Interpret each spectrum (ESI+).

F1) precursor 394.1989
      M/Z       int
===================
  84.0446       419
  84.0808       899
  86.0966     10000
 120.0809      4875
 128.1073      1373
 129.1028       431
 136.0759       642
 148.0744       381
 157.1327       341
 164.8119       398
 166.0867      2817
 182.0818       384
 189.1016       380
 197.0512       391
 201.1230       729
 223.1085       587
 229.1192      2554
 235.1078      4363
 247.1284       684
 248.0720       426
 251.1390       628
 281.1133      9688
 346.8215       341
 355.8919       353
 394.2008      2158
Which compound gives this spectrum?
[M+H]+ of C19H27N3O6; a weak lead is Leu-Asp-Phe, CC(C)CC(N)C(=O)NC(CC(=O)O)C(=O)NC(Cc1ccccc1)C(=O)O or something close to it. RT 2.2 min.
Fragment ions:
394.2008 C19H28N3O6+ (precursor)
281.1133 C13H17N2O5+
251.1390 C13H19N2O3+
247.1284 C10H19N2O5+
235.1078 C12H15N2O3+
229.1192 C10H17N2O4+
223.1085 C11H15N2O3+
201.1230 C9H17N2O3+
166.0867 C9H12NO2+
136.0759 C8H10NO+
129.1028 C6H13N2O+
128.1073 C7H14NO+
120.0809 C8H10N+
86.0966 C5H12N+
84.0808 C5H10N+
84.0446 C4H6NO+

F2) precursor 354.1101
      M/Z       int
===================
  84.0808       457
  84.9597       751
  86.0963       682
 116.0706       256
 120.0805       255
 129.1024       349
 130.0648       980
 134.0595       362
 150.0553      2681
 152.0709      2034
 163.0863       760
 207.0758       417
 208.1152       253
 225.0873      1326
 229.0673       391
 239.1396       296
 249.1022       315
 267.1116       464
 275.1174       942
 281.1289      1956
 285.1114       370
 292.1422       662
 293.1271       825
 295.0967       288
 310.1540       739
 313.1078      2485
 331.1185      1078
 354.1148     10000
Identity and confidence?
Reads as metal adduct ion. RT 2.2 min.

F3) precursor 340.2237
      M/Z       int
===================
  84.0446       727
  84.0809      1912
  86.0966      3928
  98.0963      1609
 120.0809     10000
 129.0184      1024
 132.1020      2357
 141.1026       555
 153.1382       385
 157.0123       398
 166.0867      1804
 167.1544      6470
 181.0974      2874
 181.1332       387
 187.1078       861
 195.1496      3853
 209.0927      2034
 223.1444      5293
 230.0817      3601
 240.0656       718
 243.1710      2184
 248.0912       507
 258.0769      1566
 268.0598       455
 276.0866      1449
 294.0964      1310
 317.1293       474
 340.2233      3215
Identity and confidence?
Likely formula C17H29N3O4 ([M+H]+, ion C17H30N3O4+). RT 2.2 min.
Fragment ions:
340.2233 C17H30N3O4+ (precursor)
243.1710 C12H23N2O3+
223.1444 C12H19N2O2+
209.0927 C10H13N2O3+
195.1496 C11H19N2O+
187.1078 C8H15N2O3+
181.0974 C9H13N2O2+
167.1544 C10H19N2+
166.0867 C9H12NO2+
141.1026 C7H13N2O+
132.1020 C6H14NO2+
129.0184 C5H5O4+
120.0809 C8H10N+
98.0963 C6H12N+
86.0966 C5H12N+
84.0809 C5H10N+
84.0446 C4H6NO+

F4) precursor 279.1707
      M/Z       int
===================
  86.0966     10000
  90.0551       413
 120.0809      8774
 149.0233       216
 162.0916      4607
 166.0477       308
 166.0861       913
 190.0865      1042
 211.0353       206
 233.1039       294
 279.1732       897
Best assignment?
[M+H]+ of C15H22N2O3; a weak lead is H-Leu-Phe-OH, CC(C)CC(N)C(=O)NC(Cc1ccccc1)C(=O)O or something close to it. Class: Carboxylic acids and derivatives. RT 2.2 min.
Possible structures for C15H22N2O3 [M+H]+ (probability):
H-Leu-Phe-OH, CC(C)CC(N)C(=O)NC(Cc1ccccc1)C(=O)O, p=51%
H-Ile-Phe, CCC(C)C(N)C(=O)NC(Cc1ccccc1)C(=O)O, p=6%
not listed, p=43%
Fragment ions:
279.1732 C15H23N2O3+ (precursor)
190.0865 C11H12NO2+
166.0861 C9H12NO2+
162.0916 C10H12NO+
120.0809 C8H10N+
90.0551 C3H8NO2+
86.0966 C5H12N+

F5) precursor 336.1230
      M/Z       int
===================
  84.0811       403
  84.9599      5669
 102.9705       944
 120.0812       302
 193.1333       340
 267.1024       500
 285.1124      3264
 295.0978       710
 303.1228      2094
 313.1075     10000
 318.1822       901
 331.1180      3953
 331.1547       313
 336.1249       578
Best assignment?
Reads as calcium adduct ion (CaC14H22N3O4+). RT 2.2 min.

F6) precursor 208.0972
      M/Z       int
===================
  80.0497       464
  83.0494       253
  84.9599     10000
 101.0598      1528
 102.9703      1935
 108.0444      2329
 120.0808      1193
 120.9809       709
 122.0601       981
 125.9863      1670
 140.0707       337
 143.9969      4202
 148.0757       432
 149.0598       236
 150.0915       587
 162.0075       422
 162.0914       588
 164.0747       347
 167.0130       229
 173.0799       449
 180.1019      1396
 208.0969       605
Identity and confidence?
Reads as calcium adduct ion (CaC5H18N3O3+). RT 2.2 min.

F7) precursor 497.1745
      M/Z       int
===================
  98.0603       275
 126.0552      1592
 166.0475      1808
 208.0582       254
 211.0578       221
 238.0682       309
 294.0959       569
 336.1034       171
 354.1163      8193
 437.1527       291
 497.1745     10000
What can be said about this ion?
Likely formula C20H30N2O11 ([M+Na]+, ion C20H30N2NaO11+). RT 2.3 min.
Fragment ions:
497.1745 C20H30N2NaO11+ (precursor)
354.1163 C14H21NNaO8+
294.0959 C12H17NNaO6+
166.0475 C6H9NNaO3+
126.0552 C6H8NO2+

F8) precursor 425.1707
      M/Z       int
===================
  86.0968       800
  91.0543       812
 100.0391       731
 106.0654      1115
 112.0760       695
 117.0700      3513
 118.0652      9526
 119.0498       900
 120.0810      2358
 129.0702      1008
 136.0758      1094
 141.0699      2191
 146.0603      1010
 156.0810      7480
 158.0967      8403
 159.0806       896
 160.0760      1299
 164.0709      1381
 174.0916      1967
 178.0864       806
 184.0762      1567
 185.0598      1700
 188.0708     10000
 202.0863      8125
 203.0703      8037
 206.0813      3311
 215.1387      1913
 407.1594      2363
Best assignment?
Likely formula C23H24N2O6 ([M+H]+, ion C23H25N2O6+). Class: Carboxylic acids and derivatives. RT 2.3 min.
Fragment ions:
407.1594 C23H23N2O5+
206.0813 C11H12NO3+
203.0703 C12H11O3+
202.0863 C12H12NO2+
188.0708 C11H10NO2+
185.0598 C12H9O2+
184.0762 C12H10NO+
178.0864 C10H12NO2+
174.0916 C11H12NO+
164.0709 C9H10NO2+
160.0760 C10H10NO+
159.0806 C11H11O+
158.0967 C11H12N+
156.0810 C11H10N+
146.0603 C9H8NO+
141.0699 C11H9+
136.0758 C8H10NO+
129.0702 C10H9+
120.0810 C8H10N+
119.0498 C8H7O+
118.0652 C8H8N+
117.0700 C9H9+
112.0760 C6H10NO+
106.0654 C7H8N+
100.0391 C4H6NO2+
91.0543 C7H7+
86.0968 C5H12N+

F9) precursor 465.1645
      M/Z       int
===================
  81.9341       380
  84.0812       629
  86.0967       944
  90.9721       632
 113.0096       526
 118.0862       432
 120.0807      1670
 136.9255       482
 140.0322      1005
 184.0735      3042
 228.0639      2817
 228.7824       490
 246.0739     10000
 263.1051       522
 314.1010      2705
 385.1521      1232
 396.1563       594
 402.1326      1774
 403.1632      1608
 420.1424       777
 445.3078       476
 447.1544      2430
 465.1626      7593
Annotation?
Formula candidates: C23H26N2NaO7+ (85% of fragment height). Neutral losses: H2O to 447.1544. Low-mass fragments fit 120.0807 C8H10N+, 86.0967 C5H12N+, 84.0812 C5H10N+. RT 2.3 min.

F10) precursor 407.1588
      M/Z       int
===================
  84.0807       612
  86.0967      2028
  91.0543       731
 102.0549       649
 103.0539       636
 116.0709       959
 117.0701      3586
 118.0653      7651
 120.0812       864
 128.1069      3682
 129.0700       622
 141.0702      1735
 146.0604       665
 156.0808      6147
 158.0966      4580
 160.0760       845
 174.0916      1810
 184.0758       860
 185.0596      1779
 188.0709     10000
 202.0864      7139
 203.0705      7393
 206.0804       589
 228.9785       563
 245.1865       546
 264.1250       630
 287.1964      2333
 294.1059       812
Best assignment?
Ion formula probably C23H23N2O5+. This ion alone may not settle the call. RT 2.3 min.
Fragment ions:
206.0804 C11H12NO3+
203.0705 C12H11O3+
202.0864 C12H12NO2+
188.0709 C11H10NO2+
185.0596 C12H9O2+
184.0758 C12H10NO+
174.0916 C11H12NO+
160.0760 C10H10NO+
158.0966 C11H12N+
156.0808 C11H10N+
146.0604 C9H8NO+
141.0702 C11H9+
129.0700 C10H9+
128.1069 C7H14NO+
120.0812 C8H10N+
118.0653 C8H8N+
117.0701 C9H9+
116.0709 C5H10NO2+
103.0539 C8H7+
102.0549 C4H8NO2+
91.0543 C7H7+
86.0967 C5H12N+
84.0807 C5H10N+

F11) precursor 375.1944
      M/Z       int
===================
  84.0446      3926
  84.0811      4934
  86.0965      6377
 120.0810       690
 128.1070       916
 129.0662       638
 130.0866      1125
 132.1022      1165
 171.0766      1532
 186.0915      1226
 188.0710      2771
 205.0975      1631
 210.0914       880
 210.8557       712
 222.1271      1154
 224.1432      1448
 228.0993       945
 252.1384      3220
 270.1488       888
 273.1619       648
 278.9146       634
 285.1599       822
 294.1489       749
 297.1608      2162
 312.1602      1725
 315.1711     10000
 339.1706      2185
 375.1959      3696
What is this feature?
Low-mass fragments fit 171.0766 C7H11N2O3+, 132.1022 C6H14NO2+, 130.0866 C6H12NO2+, 129.0662 C5H9N2O2+, 128.1070 C7H14NO+, 120.0810 C8H10N+, 86.0965 C5H12N+, 84.0811 C5H10N+, 84.0446 C4H6NO+. RT 2.4 min.

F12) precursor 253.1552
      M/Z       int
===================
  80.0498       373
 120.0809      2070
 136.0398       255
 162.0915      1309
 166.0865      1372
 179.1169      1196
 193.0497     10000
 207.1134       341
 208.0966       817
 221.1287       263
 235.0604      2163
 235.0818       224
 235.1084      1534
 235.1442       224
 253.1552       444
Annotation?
The ion is C13H21N2O3+. This scan alone may not settle the call. Some main peaks are unassigned, so the spectrum may be mixed. RT 2.4 min.

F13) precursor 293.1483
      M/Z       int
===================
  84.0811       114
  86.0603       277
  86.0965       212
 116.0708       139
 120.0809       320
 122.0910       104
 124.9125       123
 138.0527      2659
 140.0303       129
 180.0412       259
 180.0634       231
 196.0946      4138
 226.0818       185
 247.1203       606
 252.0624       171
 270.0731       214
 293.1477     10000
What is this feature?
Ion formula probably C13H22N2NaO4+. This ion alone may not settle the call. RT 2.4 min.
Fragment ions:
293.1477 C13H22N2NaO4+ (precursor)
196.0946 C8H15NNaO3+
180.0634 C7H11NNaO3+
138.0527 C5H9NNaO2+
120.0809 C8H10N+
86.0965 C5H12N+
86.0603 C4H8NO+

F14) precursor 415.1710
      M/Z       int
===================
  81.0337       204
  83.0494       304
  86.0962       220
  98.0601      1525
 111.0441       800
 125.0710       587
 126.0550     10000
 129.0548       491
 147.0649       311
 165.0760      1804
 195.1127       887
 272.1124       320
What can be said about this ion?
Formula candidates: C18H27N2O9+ (97% of fragment height). Assuming C18H27N2O9+: fragments: 195.1127 C10H15N2O2+, 165.0760 C6H13O5+, 129.0548 C6H9O3+, 126.0550 C6H8NO2+, 125.0710 C6H9N2O+, 111.0441 C6H7O2+, 98.0601 C5H8NO+. RT 2.4 min.

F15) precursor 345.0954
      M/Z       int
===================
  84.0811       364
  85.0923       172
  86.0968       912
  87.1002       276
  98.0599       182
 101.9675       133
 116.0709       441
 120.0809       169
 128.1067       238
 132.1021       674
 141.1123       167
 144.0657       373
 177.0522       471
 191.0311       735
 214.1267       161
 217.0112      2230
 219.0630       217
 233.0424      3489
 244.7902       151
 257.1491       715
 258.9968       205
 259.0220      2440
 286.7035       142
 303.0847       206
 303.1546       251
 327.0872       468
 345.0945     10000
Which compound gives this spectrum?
Low-mass fragments fit 144.0657 C6H10NO3+, 132.1021 C6H14NO2+, 116.0709 C5H10NO2+, 98.0599 C5H8NO+, 86.0968 C5H12N+, 84.0811 C5H10N+. RT 2.4 min.

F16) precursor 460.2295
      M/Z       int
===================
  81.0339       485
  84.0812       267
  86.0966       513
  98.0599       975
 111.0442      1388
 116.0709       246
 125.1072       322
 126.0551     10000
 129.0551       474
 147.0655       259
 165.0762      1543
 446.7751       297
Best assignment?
Formula candidates: C20H34N3O9+ (88% of fragment height); C18H39NO10P+ (84% of fragment height). The first would be C20H33N3O9 as [M+H]+. Assuming C20H34N3O9+: fragments: 165.0762 C6H13O5+, 129.0551 C6H9O3+, 126.0551 C6H8NO2+, 111.0442 C6H7O2+, 98.0599 C5H8NO+, 86.0966 C5H12N+, 81.0339 C5H5O+. RT 2.4 min.

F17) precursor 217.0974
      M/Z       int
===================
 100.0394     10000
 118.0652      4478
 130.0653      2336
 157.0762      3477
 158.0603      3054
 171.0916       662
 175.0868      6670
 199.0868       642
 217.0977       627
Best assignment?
Likely N-Acetyl-beta-oxotryptamine, CC(=O)NCC(=O)c1c[nH]c2ccccc12 (C12H12N2O2, [M+H]+). Class: Indoles and derivatives. RT 2.5 min.
Possible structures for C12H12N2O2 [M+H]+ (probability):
N-Acetyl-beta-oxotryptamine, CC(=O)NCC(=O)c1c[nH]c2ccccc12, p=71%
N-[(1S)-1-(1H-indol-3-yl)-2-oxoethyl]acetamide, CC(=O)NC(C=O)c1c[nH]c2ccccc12, p=4%
not listed, p=25%
Fragment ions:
217.0977 C12H13N2O2+ (precursor)
199.0868 C12H11N2O+
175.0868 C10H11N2O+
171.0916 C11H11N2+
158.0603 C10H8NO+ from *CC(=O)c1c[nH]c2ccccc12
157.0762 C10H9N2+
130.0653 C9H8N+ indolylmethyl (quinolinium)
118.0652 C8H8N+ from *c1c[nH]c2ccccc12
100.0394 C4H6NO2+ from *C(=O)CNC(C)=O

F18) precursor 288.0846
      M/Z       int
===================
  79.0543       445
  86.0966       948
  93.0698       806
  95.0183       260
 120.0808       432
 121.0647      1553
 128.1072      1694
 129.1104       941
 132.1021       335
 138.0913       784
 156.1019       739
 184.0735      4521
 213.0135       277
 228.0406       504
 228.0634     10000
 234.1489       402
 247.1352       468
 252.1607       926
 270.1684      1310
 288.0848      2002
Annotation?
Formula candidates: C8H19NO8P+ (72% of fragment height); C13H15NNaO5+ (72% of fragment height). Assuming C8H19NO8P+: fragments: 228.0634 C6H15NO6P+, 184.0735 C5H15NO4P+, 156.1019 C8H14NO2+, 138.0913 C8H12NO+, 128.1072 C7H14NO+, 121.0647 C8H9O+, 120.0808 C8H10N+, 93.0698 C7H9+, 86.0966 C5H12N+, 79.0543 C6H7+. Neutral losses: C2H4O2 to 228.0634. RT 2.5 min.

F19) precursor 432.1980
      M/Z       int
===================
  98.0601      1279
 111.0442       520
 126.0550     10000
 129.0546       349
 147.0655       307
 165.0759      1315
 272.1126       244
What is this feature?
Formula candidates: C18H30N3O9+ (100% of fragment height). The first would be C18H29N3O9 as [M+H]+. Assuming C18H30N3O9+: main product ions: 165.0759 C6H13O5+, 126.0550 C6H8NO2+, 111.0442 C6H7O2+, 98.0601 C5H8NO+. RT 2.5 min.

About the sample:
Organism: Bacillus subtilis
MS platform: Q Exactive
Project: Bacillus-Fungus interaction IV
Tags: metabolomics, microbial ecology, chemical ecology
